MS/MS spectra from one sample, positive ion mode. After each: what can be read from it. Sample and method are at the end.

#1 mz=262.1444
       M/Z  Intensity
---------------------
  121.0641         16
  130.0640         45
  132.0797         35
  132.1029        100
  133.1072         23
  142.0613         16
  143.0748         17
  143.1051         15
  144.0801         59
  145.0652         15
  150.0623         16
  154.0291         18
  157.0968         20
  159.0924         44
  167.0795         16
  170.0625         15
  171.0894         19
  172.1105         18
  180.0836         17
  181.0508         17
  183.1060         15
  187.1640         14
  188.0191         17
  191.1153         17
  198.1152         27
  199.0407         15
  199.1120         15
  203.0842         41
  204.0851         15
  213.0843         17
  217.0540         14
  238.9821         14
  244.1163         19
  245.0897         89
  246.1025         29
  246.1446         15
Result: Best ion formula, uncertain: C15H20NO3+. Retention 1.5 min.

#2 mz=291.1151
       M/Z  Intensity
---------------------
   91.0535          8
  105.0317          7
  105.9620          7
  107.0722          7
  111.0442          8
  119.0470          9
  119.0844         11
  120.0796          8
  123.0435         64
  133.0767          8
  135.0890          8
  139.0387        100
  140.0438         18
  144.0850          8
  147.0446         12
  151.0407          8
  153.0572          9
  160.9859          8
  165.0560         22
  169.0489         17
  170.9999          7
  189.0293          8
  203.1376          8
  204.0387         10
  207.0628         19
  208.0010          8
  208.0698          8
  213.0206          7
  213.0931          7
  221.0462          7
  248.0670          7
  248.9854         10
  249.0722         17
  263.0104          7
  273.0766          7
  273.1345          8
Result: Best ion formula, uncertain: C11H19N2O7+. This spectrum alone may not be enough to confirm it. Estimated probability 0.61. Retention 2.0 min.
Structure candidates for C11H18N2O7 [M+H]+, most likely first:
  COC(=O)CCC(NC(=O)CCC(N)C(=O)O)C(=O)O (in silico) (8%)
  NC(=O)CCC(NC(CCCC(=O)O)C(=O)O)C(=O)O (4%)
  other (88%)
Peaks:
  91.0535 = C7H7+
  105.0317 = C7H5O+ loss of C4H14N2O6
  111.0442 = C6H7O2+ loss of C5H12N2O5
  119.0470 = C8H7O+ loss of C3H12N2O6
  119.0844 = C9H11+ loss of C2H8N2O7
  120.0796 = C8H10N+ loss of C3H9NO7
  123.0435 = C7H7O2+ loss of C4H12N2O5
  133.0767 = C8H9N2+ loss of C3H10O7
  139.0387 = C7H7O3+ loss of C4H12N2O4
  147.0446 = C9H7O2+ loss of C2H12N2O5
  169.0489 = C8H9O4+ loss of C3H10N2O3
  189.0293 = C9H5N2O3+ loss of C2H14O4
  203.1376 = C9H19N2O3+ loss of C2O4
  249.0722 = C8H13N2O7+ loss of C3H6

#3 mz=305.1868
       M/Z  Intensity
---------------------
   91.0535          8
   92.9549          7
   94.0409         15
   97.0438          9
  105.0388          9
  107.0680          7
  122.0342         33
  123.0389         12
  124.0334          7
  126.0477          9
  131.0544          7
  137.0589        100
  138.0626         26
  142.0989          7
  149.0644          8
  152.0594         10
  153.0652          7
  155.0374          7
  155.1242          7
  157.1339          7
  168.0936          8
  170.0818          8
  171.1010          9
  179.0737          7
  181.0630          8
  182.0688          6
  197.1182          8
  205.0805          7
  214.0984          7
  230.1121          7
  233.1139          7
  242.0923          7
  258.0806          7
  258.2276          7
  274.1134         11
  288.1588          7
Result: Best ion formula, uncertain: C17H25N2O3+. Estimated probability 0.58. Retention 2.1 min.
Structure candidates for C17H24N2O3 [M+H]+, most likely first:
  COc1cc(C2N3CC4(C)CN2CC(C)(C3)C4O)ccc1O (14%)
  other (86%)
Peaks:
  91.0535 = C7H7+
  107.0680 = C4H11O3+ loss of C13H14N2
  137.0589 = C8H9O2+ loss of C9H16N2O
  153.0652 = C7H9N2O2+ loss of C10H16O
  157.1339 = C8H17N2O+ loss of C9H8O2
  170.0818 = C8H12NO3+ loss of C9H13N
  171.1010 = C9H15O3+ loss of C8H10N2
  233.1139 = C14H17O3+ loss of C3H8N2
  288.1588 = C17H22NO3+ loss of NH3

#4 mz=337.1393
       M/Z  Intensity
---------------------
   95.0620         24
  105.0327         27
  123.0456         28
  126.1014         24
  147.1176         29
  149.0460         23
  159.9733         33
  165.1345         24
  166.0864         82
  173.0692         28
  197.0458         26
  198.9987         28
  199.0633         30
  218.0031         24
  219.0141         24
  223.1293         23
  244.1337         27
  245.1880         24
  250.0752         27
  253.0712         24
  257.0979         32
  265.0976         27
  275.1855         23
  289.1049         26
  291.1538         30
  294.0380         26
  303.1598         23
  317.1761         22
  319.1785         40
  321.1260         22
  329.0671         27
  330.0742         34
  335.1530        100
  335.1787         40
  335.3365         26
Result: Best ion formula, uncertain: C19H22NaO4+. Another ion of the same compound would help confirm this. Retention 2.7 min.

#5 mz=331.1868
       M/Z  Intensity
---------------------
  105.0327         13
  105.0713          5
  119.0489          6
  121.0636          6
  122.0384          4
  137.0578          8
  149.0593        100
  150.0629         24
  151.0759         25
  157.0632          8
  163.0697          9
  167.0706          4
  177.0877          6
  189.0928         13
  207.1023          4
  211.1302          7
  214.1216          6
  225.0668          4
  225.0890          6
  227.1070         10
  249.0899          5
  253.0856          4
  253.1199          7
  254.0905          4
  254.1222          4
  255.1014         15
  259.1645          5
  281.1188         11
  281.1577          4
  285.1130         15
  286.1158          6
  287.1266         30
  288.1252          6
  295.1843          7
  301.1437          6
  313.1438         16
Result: Best ion formula, uncertain: C20H27O4+. This scan alone may not settle the call. Estimated probability 0.63. Retention 3.3 min.
Peaks:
  105.0327 = C7H5O+
  119.0489 = C8H7O+
  121.0636 = C8H9O+
  137.0578 = C8H9O2+ loss of C12H18O2
  149.0593 = C9H9O2+ loss of C11H18O2
  151.0759 = C9H11O2+ loss of C11H16O2
  157.0632 = C11H9O+ loss of C9H18O3
  167.0706 = C9H11O3+ loss of C11H16O
  211.1302 = C12H19O3+ loss of C8H8O
  227.1070 = C15H15O2+ loss of C5H12O2
  253.1199 = C17H17O2+ loss of C3H10O2
  287.1266 = C17H19O4+ loss of C3H8
  301.1437 = C18H21O4+ loss of C2H6

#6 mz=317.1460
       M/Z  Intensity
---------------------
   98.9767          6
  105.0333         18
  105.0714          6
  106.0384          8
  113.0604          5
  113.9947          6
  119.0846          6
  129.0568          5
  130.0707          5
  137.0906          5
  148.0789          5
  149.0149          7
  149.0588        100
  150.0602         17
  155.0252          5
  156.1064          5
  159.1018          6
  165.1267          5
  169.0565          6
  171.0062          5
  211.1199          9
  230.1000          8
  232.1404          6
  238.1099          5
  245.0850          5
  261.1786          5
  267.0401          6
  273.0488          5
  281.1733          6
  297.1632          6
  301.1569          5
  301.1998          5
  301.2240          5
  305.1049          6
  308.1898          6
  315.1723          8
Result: Best ion formula, uncertain: C17H21N2O4+. This scan alone may not settle the call. Estimated probability 0.71. Retention 3.6 min.
Peaks:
  105.0333 = C7H5O+
  113.0604 = C6H9O2+
  119.0846 = C9H11+ loss of C8H10N2O4
  137.0906 = C4H13N2O3+ loss of C13H8O
  149.0588 = C9H9O2+ loss of C8H12N2O2
  159.1018 = C8H15O3+ loss of C9H6N2O
  165.1267 = C11H17O+ loss of C6H4N2O3
  211.1199 = C14H15N2+ loss of C3H6O4

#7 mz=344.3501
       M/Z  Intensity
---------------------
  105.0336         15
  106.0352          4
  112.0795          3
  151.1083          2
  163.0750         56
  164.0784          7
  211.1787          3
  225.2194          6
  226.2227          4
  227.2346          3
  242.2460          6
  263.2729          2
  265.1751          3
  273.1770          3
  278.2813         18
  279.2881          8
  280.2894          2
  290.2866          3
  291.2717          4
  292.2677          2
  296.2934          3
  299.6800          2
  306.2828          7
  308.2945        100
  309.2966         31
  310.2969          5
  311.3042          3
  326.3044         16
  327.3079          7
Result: Best ion formula, uncertain: C21H46NO2+. This scan alone may not settle the call. Much of the strong signal is not assigned to this ion. Retention 5.2 min.

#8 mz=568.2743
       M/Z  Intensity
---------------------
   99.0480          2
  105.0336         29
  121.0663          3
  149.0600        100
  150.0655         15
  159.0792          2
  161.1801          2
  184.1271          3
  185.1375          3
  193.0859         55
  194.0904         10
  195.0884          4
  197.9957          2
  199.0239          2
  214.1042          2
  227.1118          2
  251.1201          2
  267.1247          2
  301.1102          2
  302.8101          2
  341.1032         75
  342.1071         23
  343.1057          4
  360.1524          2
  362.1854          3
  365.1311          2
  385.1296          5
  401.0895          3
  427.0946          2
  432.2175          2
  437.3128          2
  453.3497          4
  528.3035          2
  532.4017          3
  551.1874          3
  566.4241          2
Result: Best ion formula, uncertain: C28H42NO11+. Estimated probability 0.56. Retention 6.0 min.
Peaks:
  105.0336 = C7H5O+
  149.0600 = C9H9O2+
  193.0859 = C11H13O3+
  341.1032 = C12H21O11+

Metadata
Species: Homo sapiens
MS platform: maXis
Preparation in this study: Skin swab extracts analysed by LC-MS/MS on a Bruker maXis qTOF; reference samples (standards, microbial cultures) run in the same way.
Material: skin swab
Data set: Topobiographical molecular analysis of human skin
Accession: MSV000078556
